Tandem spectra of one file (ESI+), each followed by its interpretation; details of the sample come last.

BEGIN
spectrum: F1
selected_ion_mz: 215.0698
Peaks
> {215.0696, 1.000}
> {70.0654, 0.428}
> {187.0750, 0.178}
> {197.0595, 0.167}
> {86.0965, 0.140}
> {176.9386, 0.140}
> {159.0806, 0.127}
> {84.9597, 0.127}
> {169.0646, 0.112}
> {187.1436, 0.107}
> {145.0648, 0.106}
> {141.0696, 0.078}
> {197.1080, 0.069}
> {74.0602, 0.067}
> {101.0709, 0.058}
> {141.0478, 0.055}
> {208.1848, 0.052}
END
Neutral losses: H2O to 197.0595, CO to 187.0750, CH2O2 to 169.0646, C2H2O3 to 141.0696. By mass alone: 141.0696 C11H9+, 101.0709 C4H9N2O+, 86.0965 C5H12N+, 74.0602 C3H8NO+, 70.0654 C4H8N+. Possible markers: 86.0965 (leucine or isoleucine immonium), 70.0654 (proline immonium). No formula scored well. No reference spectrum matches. It comes off at 1.9 min.

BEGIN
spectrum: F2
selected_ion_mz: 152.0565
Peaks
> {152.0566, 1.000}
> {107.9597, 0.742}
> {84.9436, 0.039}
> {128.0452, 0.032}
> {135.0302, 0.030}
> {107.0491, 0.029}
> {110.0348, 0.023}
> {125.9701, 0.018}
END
Composition C5H6N5O+; not identified further. It comes off at 1.7 min.

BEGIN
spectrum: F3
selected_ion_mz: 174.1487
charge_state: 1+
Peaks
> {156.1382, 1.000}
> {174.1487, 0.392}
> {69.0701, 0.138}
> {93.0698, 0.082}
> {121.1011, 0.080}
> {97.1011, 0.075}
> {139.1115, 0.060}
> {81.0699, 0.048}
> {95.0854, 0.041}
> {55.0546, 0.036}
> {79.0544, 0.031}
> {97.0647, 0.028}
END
[M+H]+ of C9H19NO2; best candidate, uncertain: 9-aminononanoic acid, NCCCCCCCCC(=O)O. Estimated probability 0.68. It comes off at 1.8 min.
Peak formulas, by exact mass: 69.0701 = C5H9+ (loss of C4H11NO2) | 81.0699 = C6H9+ (loss of C3H11NO2) | 93.0698 = C7H9+ (loss of C2H11NO2) | 95.0854 = C7H11+ (loss of C2H9NO2) | 97.1011 = C7H13+ (loss of C2H7NO2) | 121.1011 = C9H13+ (loss of 2 H2O + NH3) | 139.1115 = C9H15O+ (loss of H2O + NH3) | 156.1382 = C9H18NO+ (loss of H2O) | 174.1487 = C9H20NO2+ (precursor)
Chance of each structure for C9H19NO2 [M+H]+: 68% 9-aminononanoic acid, NCCCCCCCCC(=O)O | 32% not listed

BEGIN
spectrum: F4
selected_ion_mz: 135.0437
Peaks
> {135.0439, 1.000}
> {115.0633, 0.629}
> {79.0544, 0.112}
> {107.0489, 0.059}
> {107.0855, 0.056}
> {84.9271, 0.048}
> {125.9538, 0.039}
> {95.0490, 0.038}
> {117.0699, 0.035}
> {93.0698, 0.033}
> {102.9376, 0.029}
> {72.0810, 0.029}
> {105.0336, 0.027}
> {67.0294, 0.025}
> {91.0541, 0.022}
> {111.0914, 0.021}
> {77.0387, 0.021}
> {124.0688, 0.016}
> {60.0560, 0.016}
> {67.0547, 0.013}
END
Tentative composition C8H7O2+. This scan alone may not settle the call. It comes off at 1.8 min.

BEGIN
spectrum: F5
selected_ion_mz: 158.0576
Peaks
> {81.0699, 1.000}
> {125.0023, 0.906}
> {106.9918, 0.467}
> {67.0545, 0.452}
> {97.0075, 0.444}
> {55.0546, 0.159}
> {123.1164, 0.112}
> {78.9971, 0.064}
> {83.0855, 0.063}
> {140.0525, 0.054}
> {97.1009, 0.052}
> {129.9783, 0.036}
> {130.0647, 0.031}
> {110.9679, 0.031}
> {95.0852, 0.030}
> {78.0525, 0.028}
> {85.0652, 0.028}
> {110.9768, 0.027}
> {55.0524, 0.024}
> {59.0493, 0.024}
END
Composition C8H9NNaO+; not identified further. This ion alone may not settle the call. It comes off at 1.6 min.

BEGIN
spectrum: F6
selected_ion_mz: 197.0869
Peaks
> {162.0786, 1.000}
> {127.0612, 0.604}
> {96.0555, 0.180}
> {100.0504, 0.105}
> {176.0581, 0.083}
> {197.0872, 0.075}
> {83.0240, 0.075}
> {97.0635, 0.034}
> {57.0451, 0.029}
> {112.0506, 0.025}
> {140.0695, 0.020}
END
By mass alone: 96.0555 C4H6N3+. No formula scored well. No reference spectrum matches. It comes off at 1.8 min.

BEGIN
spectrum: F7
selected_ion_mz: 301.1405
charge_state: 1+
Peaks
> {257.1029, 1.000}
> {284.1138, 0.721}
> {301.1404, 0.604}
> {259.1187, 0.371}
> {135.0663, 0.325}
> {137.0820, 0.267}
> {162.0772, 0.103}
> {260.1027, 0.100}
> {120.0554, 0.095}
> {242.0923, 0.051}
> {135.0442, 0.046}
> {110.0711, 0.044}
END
Tentative composition C14H17N6O2+. Estimated probability 0.66. It comes off at 1.9 min.
Peak formulas, by exact mass: 110.0711 = C5H8N3+ (loss of C9H9N3O2) | 120.0554 = C6H6N3+ (loss of C8H11N3O2) | 135.0442 = C8H7O2+ (loss of C6H10N6) | 135.0663 = C6H7N4+ (loss of C8H10N2O2) | 137.0820 = C6H9N4+ (loss of C8H8N2O2) | 162.0772 = C7H8N5+ (loss of C7H9NO2) | 242.0923 = C13H12N3O2+ (loss of CH5N3) | 257.1029 = C13H13N4O2+ (loss of CH4N2) | 259.1187 = C13H15N4O2+ (loss of CH2N2) | 284.1138 = C14H14N5O2+ (loss of NH3) | 301.1404 = C14H17N6O2+ (precursor)

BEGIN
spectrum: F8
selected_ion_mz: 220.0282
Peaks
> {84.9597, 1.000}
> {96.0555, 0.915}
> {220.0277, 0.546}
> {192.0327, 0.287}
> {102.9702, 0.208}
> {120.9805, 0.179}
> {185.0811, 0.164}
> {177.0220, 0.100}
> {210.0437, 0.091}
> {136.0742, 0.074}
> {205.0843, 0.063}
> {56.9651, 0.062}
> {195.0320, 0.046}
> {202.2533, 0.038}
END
Probably not a sample metabolite as such: calcium adduct ion, CaC9H10NO3+. Estimated probability 0.86. It comes off at 1.7 min.

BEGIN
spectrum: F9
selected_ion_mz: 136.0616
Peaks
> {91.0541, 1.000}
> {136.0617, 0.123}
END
Tentative composition C5H6N5+. Much of the strong signal is not assigned to this ion. It comes off at 1.8 min.

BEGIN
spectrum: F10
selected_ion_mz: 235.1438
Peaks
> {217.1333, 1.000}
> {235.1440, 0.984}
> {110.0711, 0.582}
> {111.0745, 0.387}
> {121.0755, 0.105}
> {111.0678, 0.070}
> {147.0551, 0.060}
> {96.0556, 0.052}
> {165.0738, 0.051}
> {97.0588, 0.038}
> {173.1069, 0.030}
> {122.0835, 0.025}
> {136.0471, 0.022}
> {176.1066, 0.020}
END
[M+H]+ of C13H18N2O2, probably Coumaroyl putrescin, NCCCCNC(=O)C=Cc1ccc(O)cc1. This scan alone may not settle the call. Estimated probability 0.75. It comes off at 1.7 min.
Peak formulas, by exact mass: 121.0755 = C7H9N2+ (loss of C6H10O2) | 147.0551 = C8H7N2O+ (loss of C5H12O) | 217.1333 = C13H17N2O+ (loss of H2O) | 235.1440 = C13H19N2O2+ (precursor)
Chance of each structure for C13H18N2O2 [M+H]+: 75% Coumaroyl putrescin, NCCCCNC(=O)C=Cc1ccc(O)cc1 | 25% not listed

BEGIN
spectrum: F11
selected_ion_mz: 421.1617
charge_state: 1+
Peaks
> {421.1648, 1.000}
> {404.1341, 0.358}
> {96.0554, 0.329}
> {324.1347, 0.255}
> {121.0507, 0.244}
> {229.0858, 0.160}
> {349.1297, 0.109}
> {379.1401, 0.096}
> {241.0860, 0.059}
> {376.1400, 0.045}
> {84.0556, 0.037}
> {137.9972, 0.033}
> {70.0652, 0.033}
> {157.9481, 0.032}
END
Neutral losses: NH3 to 404.1341, CH3NO to 376.1400. Candidate ion formulas, none certain: C21H21N6O4+ 0.61. Top candidate: [M+H]+ of C21H20N6O4. Under C21H21N6O4+: main product ions: 404.1341 C21H18N5O4+, 379.1401 C20H19N4O4+, 376.1400 C20H18N5O3+, 349.1297 C19H17N4O3+, 324.1347 C18H18N3O3+, 241.0860 C15H13O3+, 229.0858 C14H13O3+, 121.0507 C5H5N4+, 96.0554 C4H6N3+, 84.0556 C3H6N3+, 70.0652 C4H8N+. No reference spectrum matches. It comes off at 1.8 min.

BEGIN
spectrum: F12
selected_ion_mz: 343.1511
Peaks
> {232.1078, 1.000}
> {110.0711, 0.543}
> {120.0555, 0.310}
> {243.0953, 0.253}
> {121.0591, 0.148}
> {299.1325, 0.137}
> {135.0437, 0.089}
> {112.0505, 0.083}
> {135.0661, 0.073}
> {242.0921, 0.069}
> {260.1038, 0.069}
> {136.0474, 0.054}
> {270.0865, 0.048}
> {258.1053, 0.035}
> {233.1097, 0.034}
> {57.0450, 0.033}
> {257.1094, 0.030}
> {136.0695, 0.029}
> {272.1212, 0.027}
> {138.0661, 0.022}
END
By mass alone: 135.0661 C6H7N4+, 120.0555 C6H6N3+, 112.0505 C4H6N3O+, 110.0711 C5H8N3+. Possible markers: 110.0711 (histidine immonium). Candidate ion formulas, none certain: C16H19N6O3+ 0.11. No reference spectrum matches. It comes off at 1.9 min.

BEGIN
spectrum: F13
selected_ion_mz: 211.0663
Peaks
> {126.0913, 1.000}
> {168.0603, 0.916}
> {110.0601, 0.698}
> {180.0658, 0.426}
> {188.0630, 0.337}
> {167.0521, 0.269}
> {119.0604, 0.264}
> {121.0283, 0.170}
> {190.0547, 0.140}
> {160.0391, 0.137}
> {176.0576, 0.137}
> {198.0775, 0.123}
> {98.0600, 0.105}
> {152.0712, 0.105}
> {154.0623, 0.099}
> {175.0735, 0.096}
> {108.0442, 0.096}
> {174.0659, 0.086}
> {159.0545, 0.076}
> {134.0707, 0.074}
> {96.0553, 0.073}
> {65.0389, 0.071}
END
Neutral losses: HNCO to 168.0603. By mass alone: 119.0604 C7H7N2+, 110.0601 C6H8NO+, 108.0442 C6H6NO+, 98.0600 C5H8NO+, 96.0553 C4H6N3+. No formula scored well. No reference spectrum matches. It comes off at 1.8 min.

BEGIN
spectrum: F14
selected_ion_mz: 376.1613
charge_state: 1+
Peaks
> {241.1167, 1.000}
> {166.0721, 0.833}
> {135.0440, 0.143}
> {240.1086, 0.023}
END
Candidate ion formulas, none certain: C17H22N5O5+ 0.73. Top candidate: [M+H]+ of C17H21N5O5. Under C17H22N5O5+: assigned ions: 166.0721 C6H8N5O+, 135.0440 C8H7O2+. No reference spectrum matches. It comes off at 1.7 min.

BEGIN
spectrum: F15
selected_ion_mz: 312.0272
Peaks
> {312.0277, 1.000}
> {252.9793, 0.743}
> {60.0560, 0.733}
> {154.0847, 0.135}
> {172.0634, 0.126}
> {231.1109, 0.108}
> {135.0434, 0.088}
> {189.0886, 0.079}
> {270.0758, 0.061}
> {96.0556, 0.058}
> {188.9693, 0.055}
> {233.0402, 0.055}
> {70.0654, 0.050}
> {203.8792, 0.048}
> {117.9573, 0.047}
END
By mass alone: 96.0556 C4H6N3+, 70.0654 C4H8N+. No formula scored well. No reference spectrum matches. It comes off at 1.6 min.

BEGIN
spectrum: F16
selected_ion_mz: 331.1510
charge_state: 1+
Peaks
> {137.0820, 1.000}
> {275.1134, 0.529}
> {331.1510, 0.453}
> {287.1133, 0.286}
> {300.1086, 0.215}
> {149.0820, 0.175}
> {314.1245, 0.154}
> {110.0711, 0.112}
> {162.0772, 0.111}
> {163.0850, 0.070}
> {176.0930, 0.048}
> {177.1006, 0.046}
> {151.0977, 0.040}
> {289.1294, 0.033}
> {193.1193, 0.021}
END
Tentative composition C15H19N6O3+. Estimated probability 0.76. It comes off at 1.8 min.
Peak formulas, by exact mass: 110.0711 = C5H8N3+ | 137.0820 = C6H9N4+ (loss of C9H10N2O3) | 149.0820 = C7H9N4+ (loss of C8H10N2O3) | 151.0977 = C7H11N4+ (loss of C8H8N2O3) | 162.0772 = C7H8N5+ (loss of C8H11NO3) | 176.0930 = C8H10N5+ (loss of C7H9NO3) | 275.1134 = C13H15N4O3+ (loss of C2H4N2) | 287.1133 = C14H15N4O3+ (loss of CH4N2) | 300.1086 = C14H14N5O3+ (loss of CH5N) | 314.1245 = C15H16N5O3+ (loss of NH3) | 331.1510 = C15H19N6O3+ (precursor)

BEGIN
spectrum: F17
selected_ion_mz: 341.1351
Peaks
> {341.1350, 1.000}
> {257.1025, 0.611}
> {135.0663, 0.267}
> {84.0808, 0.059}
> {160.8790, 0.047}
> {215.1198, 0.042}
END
Tentative composition C16H17N6O3+. This scan alone may not settle the call. Estimated probability 0.70. It comes off at 1.8 min.
Peak formulas, by exact mass: 84.0808 = C5H10N+ | 135.0663 = C6H7N4+ | 257.1025 = C13H13N4O2+ (loss of C3H4N2O) | 341.1350 = C16H17N6O3+ (precursor)
Chance of each structure for C16H16N6O3 [M+H]+: 16% clathridimine, CN1C(=N)NC(=Nc2nc(Cc3ccc4c(c3)OCO4)cn2C)C1=O | 3% Cc1noc(CNc2ncc(Cc3ccc4c(c3)OCO4)c(N)n2)n1 (in silico) | 81% not listed

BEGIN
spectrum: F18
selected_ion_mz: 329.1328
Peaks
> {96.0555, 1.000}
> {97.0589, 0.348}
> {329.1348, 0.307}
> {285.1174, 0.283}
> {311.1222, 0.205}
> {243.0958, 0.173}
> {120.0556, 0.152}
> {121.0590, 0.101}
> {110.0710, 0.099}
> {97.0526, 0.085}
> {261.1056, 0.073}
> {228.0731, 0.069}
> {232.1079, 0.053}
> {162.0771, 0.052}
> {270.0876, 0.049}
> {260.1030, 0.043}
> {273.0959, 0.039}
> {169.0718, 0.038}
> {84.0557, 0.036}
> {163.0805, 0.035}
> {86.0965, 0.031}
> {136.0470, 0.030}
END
Neutral losses: H2O to 311.1222. By mass alone: 162.0771 C7H8N5+, 120.0556 C6H6N3+, 110.0710 C5H8N3+, 96.0555 C4H6N3+. No formula scored well. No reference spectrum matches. It comes off at 1.9 min.

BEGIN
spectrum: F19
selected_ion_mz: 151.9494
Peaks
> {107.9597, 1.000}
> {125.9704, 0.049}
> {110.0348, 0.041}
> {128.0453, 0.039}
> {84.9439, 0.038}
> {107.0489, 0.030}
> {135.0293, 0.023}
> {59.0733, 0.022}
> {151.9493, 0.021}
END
Reads as inorganic or metal-containing ion. Estimated probability 0.80. It comes off at 1.8 min.

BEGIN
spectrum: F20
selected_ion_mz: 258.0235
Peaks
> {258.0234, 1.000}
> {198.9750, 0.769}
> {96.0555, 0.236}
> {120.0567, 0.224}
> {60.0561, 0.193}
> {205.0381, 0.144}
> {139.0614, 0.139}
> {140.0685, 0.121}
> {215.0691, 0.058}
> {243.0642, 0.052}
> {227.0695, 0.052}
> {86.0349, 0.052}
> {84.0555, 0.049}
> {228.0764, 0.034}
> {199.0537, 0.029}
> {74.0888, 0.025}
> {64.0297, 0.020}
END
Candidate ion formulas, none certain: C9H13BrN3O+ 0.31. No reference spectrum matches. It comes off at 1.7 min.

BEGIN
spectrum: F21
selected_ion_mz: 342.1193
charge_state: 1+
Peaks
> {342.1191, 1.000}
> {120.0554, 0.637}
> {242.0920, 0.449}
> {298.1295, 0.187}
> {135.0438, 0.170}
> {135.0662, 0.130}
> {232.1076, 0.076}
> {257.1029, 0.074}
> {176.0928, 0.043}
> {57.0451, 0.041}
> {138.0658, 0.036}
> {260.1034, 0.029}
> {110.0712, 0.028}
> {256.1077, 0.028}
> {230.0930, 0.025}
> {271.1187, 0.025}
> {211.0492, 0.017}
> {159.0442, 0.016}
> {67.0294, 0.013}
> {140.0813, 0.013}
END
[M+H]+ of C16H15N5O4; best candidate, uncertain: CNC1=NC(=Nc2nc(Cc3ccc4c(c3)OCO4)cn2C)C(=O)O1. Likely class: Carboxylic acids and derivatives. Estimated probability 0.54. It comes off at 1.7 min.
Peak formulas, by exact mass: 57.0451 = C2H5N2+ | 110.0712 = C5H8N3+ | 120.0554 = C6H6N3+ | 135.0438 = C8H7O2+ | 135.0662 = C6H7N4+ | 138.0658 = C6H8N3O+ | 176.0928 = C8H10N5+ (loss of C8H6O4) | 232.1076 = C12H14N3O2+ (loss of C4H2N2O2) | 242.0920 = C13H12N3O2+ (loss of C3H4N2O2) | 256.1077 = C14H14N3O2+ (loss of C2H2N2O2) | 257.1029 = C13H13N4O2+ (loss of C3H3NO2) | 260.1034 = C13H14N3O3+ (loss of C3H2N2O) | 298.1295 = C15H16N5O2+ (loss of CO2) | 342.1191 = C16H16N5O4+ (precursor)
Chance of each structure for C16H15N5O4 [M+H]+: 54% CNC1=NC(=Nc2nc(Cc3ccc4c(c3)OCO4)cn2C)C(=O)O1 | 11% clathridine A, CN1C(=O)N=C(Nc2nc(Cc3ccc4c(c3)OCO4)cn2C)C1=O | 35% not listed

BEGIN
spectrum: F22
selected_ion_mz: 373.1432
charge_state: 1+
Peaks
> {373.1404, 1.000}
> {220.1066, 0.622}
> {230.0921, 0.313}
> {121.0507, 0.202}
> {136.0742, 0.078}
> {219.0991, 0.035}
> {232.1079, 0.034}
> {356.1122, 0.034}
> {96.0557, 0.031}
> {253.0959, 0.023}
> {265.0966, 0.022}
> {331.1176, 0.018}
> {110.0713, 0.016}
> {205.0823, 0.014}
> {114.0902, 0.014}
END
By mass alone: 121.0507 C5H5N4+, 96.0557 C4H6N3+. No formula scored well. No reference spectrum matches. It comes off at 1.7 min.

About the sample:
Source given for the study: environmental samples
Mass spectrometer: Q Exactive
Sample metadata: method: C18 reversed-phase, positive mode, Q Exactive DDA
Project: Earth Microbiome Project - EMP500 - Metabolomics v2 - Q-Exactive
